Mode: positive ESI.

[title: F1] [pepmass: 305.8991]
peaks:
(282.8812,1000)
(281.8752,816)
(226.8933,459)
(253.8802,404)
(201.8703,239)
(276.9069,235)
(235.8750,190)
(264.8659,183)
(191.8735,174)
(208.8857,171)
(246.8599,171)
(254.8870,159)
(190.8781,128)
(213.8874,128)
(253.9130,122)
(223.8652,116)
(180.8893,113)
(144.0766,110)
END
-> Likely inorganic or metal-containing ion. (p = 0.65). Eluted at 14.8 min.

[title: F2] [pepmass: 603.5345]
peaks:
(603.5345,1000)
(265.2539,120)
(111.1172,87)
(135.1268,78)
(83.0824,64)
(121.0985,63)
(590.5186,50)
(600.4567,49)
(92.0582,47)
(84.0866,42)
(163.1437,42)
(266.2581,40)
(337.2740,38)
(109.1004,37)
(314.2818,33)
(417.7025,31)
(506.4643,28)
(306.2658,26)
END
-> Best ion formula, uncertain: C39H71O4+. Eluted at 14.4 min.

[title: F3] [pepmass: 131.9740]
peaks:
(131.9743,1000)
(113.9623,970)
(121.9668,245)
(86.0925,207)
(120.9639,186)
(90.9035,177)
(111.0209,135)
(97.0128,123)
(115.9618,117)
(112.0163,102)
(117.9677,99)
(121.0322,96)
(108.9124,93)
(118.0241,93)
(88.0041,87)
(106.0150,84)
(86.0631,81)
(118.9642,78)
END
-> Likely inorganic or metal-containing ion. (p = 0.65). Eluted at 14.8 min.

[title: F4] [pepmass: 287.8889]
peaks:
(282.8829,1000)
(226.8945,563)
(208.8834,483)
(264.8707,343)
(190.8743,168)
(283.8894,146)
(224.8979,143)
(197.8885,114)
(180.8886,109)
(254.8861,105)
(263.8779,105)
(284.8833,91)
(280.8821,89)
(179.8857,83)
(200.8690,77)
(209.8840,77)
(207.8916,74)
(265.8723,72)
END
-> Likely inorganic or metal-containing ion. (p = 0.80). Eluted at 14.8 min.

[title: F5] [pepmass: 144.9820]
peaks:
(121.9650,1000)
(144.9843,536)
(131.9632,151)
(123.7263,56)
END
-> Likely inorganic or metal-containing ion. A better scan would help confirm this. (p = 0.72). Eluted at 14.2 min.

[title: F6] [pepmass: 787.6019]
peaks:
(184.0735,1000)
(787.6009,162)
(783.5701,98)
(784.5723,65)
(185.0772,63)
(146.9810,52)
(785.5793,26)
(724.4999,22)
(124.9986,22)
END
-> Ion formula C44H85NO8P+; adduct and structure open. The selected precursor is its M+1 isotope peak. (p = 0.96). Eluted at 14.7 min.

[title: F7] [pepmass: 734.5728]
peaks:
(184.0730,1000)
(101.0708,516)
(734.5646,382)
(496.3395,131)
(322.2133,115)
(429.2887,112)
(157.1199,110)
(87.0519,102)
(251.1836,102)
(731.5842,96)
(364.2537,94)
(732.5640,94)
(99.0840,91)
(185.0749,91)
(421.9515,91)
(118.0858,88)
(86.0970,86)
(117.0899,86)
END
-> Low-mass fragments fit 118.0858 C5H12NO2+, 101.0708 C4H9N2O+, 86.0970 C5H12N+. Eluted at 14.0 min.

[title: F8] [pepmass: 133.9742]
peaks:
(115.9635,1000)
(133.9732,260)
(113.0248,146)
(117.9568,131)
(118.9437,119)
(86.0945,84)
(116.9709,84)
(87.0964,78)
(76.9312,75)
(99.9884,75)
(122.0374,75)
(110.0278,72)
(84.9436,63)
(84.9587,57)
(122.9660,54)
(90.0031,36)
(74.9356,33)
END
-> Likely inorganic or metal-containing ion. (p = 0.65). Eluted at 14.7 min.

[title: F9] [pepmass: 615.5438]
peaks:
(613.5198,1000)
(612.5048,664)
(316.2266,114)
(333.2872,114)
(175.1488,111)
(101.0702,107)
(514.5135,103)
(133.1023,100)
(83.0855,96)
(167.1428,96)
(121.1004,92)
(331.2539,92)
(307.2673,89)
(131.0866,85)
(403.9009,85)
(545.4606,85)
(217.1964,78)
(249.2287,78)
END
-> Low-mass fragments fit 167.1428 C11H19O+, 121.1004 C9H13+, 83.0855 C6H11+. Eluted at 14.0 min.

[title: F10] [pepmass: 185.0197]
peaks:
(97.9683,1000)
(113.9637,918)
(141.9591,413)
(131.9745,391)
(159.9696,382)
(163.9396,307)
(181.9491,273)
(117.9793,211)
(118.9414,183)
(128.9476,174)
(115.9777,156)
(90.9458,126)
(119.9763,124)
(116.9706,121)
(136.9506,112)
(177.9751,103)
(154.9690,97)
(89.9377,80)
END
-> Likely inorganic or metal-containing ion. (p = 0.80). Eluted at 15.0 min.

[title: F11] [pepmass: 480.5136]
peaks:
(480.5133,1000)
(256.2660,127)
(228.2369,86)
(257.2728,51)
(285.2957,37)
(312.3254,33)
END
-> Ion C32H66NO+, likely [M+H]+ of C32H65NO; structure open. Eluted at 14.2 min.

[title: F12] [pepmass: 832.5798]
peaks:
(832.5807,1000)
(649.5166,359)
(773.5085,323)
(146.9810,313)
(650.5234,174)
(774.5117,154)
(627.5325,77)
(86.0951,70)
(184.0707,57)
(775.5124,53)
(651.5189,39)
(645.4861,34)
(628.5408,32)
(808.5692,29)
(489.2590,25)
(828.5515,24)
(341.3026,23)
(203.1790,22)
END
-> Best ion formula, uncertain: C46H84NNaO8P+. (p = 0.61). Eluted at 14.6 min.
Peak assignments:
  146.9810 = C2H5NaO4P+
  203.1790 = C15H23+
  650.5234 = C37H74NNaO4P+
  773.5085 = C43H75NaO8P+
  832.5807 = precursor

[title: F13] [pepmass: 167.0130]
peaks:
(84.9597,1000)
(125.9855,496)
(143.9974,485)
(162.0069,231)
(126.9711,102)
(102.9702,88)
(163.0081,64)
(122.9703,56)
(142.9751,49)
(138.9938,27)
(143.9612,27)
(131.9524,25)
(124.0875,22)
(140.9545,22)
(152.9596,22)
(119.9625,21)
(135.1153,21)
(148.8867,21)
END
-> Likely inorganic or metal-containing ion. (p = 0.80). Eluted at 14.9 min.

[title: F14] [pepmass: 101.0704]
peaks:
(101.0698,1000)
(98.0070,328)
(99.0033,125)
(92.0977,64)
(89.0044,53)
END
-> Ion formula C4H9N2O+; adduct and structure open. A better scan would help confirm this. Eluted at 14.7 min.

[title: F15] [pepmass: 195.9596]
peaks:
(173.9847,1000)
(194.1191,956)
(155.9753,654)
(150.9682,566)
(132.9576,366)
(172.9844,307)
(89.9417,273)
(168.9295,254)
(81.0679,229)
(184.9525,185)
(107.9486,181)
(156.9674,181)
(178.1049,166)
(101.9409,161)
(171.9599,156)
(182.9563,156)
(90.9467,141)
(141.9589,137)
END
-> Likely inorganic or metal-containing ion. (p = 0.65). Eluted at 15.0 min.

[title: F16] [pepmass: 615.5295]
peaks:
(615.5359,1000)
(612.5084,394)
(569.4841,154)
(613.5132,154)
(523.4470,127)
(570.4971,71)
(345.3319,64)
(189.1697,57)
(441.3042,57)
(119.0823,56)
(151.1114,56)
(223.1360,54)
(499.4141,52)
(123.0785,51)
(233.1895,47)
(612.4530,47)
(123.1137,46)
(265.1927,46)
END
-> Low-mass fragments fit 151.1114 C10H15O+. Eluted at 14.0 min.

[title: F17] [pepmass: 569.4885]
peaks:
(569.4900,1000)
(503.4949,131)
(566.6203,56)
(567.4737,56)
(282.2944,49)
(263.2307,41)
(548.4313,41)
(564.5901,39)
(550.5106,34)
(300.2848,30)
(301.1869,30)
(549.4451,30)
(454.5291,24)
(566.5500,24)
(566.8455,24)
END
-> Best ion formula, uncertain: C36H66NaO3+. This ion alone may not settle the call. Eluted at 14.1 min.

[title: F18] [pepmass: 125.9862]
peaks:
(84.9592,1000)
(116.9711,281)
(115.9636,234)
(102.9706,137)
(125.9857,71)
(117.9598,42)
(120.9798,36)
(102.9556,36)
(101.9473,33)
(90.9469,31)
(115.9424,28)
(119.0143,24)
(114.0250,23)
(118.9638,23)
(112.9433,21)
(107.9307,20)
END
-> Likely inorganic or metal-containing ion. (p = 0.80). Eluted at 14.8 min.

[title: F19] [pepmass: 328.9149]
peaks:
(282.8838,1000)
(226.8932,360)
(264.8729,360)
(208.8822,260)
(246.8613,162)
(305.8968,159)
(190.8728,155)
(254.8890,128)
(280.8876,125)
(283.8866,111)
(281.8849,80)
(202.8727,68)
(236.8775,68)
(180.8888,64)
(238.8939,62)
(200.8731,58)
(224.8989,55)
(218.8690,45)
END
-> Likely inorganic or metal-containing ion. (p = 0.80). Eluted at 14.8 min.

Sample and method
Organism: Mus musculus
MS platform: maXis
Study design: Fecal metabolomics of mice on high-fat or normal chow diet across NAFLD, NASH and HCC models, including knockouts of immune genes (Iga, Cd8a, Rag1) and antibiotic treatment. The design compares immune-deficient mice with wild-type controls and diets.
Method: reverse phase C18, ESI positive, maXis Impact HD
Time: 11 months
Material: feces
Treatment: high-fat diet
Strain: C57Bl/6
Health: HCC
Antibiotics: none
Extract: ethanol-water (9:1)
Data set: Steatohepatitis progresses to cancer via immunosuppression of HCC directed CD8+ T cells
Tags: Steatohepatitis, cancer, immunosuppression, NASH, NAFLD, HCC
